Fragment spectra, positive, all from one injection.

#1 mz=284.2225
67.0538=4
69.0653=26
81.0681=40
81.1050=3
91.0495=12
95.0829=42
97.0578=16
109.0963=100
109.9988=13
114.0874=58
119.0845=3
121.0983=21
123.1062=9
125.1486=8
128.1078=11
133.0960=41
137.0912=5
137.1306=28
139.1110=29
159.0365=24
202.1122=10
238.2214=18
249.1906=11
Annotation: Tentative composition C16H30NO3+. Much of the strong signal is not assigned to this ion. Eluted at 24.9 min.

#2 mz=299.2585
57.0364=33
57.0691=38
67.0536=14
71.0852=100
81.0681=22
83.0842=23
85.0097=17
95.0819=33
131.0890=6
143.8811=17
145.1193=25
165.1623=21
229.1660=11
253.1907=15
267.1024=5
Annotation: C18H35O3+; most likely C18H34O3 as [M+H]+. No structure assigned. Eluted at 24.9 min.
Structure candidates for C18H34O3 [M+H]+, most likely first: methyl 2-tetradecyloxirane-2-carboxylate, CCCCCCCCCCCCCCC1(C(=O)OC)CO1, p=0.21 | something else, p=0.79

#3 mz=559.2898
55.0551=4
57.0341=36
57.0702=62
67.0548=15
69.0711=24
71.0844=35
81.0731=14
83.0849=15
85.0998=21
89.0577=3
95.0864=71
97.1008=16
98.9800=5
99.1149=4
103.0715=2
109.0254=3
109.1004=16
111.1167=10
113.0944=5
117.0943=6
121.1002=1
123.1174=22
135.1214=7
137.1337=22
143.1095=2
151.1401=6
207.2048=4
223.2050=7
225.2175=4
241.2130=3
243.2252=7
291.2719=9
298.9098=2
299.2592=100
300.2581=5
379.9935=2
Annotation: A weak lead: LPI 15:0, C24H47O12P, [M+H]+. Eluted at 24.9 min.

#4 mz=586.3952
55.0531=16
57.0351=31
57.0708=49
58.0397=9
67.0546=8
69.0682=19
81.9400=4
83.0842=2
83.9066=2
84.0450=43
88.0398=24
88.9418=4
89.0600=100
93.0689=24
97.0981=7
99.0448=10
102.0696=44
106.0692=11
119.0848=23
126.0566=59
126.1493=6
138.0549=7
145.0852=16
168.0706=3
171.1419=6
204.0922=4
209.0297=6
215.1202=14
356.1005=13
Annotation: By mass alone: 126.0566 C6H8NO2+, 89.0600 C4H9O2+, 84.0450 C4H6NO+, 57.0708 C4H9+, 57.0351 C3H5O+. Eluted at 25.0 min.

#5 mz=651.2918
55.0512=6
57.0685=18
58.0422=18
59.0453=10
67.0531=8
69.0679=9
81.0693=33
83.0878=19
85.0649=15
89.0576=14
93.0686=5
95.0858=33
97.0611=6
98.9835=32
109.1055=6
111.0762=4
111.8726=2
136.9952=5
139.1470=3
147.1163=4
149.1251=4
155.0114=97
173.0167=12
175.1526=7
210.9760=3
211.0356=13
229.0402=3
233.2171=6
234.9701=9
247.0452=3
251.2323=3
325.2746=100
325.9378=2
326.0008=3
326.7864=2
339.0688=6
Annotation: By mass alone: 69.0679 C5H9+, 57.0685 C4H9+. Eluted at 25.1 min.

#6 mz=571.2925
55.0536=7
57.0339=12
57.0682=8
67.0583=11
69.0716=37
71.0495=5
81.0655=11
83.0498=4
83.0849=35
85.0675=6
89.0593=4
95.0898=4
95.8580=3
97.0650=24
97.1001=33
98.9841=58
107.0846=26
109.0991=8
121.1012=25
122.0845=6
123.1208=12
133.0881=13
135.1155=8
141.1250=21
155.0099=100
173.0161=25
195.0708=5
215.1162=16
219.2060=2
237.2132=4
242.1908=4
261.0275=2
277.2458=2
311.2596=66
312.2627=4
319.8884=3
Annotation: By mass alone: 97.1001 C7H13+, 83.0849 C6H11+, 69.0716 C5H9+, 57.0682 C4H9+, 57.0339 C3H5O+. Eluted at 25.1 min.

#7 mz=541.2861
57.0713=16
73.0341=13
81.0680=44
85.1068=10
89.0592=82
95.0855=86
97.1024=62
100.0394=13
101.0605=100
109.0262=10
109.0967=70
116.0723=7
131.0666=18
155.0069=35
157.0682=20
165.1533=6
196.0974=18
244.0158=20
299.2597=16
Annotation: Tentative composition C29H50BrO4+. Eluted at 25.1 min.
Structure candidates for C29H49BrO4 [M+H]+, most likely first: CCC(C(C)C)C(O)C(O)C(C)C1CCC2C3CC(=O)C4(O)CC(Br)CCC4(C)C3CCC12C, p=0.46 | something else, p=0.54

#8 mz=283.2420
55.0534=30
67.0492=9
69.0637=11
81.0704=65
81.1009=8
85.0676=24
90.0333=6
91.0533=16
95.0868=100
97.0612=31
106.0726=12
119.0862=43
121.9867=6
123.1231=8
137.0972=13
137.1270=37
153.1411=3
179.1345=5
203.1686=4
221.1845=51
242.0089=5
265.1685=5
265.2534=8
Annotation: By mass alone: 95.0868 C7H11+, 81.0704 C6H9+, 55.0534 C4H7+. Eluted at 25.2 min.

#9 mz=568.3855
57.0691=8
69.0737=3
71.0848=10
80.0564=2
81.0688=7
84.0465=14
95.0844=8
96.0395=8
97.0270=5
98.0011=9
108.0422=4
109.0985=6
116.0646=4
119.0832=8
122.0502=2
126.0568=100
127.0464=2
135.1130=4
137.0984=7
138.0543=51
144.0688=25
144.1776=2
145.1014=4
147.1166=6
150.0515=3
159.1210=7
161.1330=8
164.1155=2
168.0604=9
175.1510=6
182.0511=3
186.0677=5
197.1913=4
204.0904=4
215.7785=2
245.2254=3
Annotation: By mass alone: 71.0848 C5H11+, 57.0691 C4H9+. Eluted at 25.2 min.

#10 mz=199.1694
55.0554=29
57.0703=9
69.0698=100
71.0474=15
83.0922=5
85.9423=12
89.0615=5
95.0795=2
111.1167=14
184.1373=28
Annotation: C12H23O2+; most likely C12H22O2 as [M+H]+. No structure assigned. A better scan would help confirm this. Eluted at 25.2 min.

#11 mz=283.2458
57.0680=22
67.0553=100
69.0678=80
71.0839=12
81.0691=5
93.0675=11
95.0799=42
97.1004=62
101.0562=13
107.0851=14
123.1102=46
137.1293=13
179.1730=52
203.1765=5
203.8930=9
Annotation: By mass alone: 97.1004 C7H13+, 71.0839 C5H11+, 67.0553 C5H7+, 57.0680 C4H9+. Eluted at 25.2 min.

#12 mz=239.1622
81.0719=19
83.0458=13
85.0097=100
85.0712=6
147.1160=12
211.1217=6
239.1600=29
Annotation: Tentative composition C14H23O3+. A better scan would help confirm this. Much of the strong signal is not assigned to this ion. Eluted at 25.2 min.

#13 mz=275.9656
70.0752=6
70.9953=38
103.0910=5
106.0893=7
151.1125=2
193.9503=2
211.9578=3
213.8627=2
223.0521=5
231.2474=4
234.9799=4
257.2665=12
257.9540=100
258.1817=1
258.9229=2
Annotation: Ranked ion formulas (unconfirmed): C8H7ClN3O2S2+ (47% of fragment height). Precursor loses H2O to 257.9540. Eluted at 25.3 min.

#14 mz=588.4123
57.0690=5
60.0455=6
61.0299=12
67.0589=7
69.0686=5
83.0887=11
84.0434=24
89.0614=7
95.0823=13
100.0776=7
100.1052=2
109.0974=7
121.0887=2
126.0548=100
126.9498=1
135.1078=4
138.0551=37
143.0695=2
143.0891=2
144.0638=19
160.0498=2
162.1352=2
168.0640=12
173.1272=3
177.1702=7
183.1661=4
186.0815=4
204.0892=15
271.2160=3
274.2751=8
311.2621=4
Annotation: By mass alone: 89.0614 C4H9O2+, 61.0299 C2H5O2+, 60.0455 C2H6NO+. Eluted at 25.3 min.

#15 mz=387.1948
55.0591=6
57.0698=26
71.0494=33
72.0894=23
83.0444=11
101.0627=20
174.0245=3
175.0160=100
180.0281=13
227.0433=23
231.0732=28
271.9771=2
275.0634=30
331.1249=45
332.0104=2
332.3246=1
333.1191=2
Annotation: Tentative composition C21H27N2O5+. Eluted at 25.3 min.

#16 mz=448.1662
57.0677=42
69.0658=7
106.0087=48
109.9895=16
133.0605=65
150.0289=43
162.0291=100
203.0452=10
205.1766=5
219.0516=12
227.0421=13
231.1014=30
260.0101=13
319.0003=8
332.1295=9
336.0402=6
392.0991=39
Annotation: Precursor loses C4H8 to 392.0991. Eluted at 25.3 min.

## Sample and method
Organism: Streptomyces sp.
Mass spectrometer: 6530A Q-TOF LC/MS
Latitude and longitude as deposited: 18.06 N, 89.48 W
Study: Mexican Actinobacterial Isolates
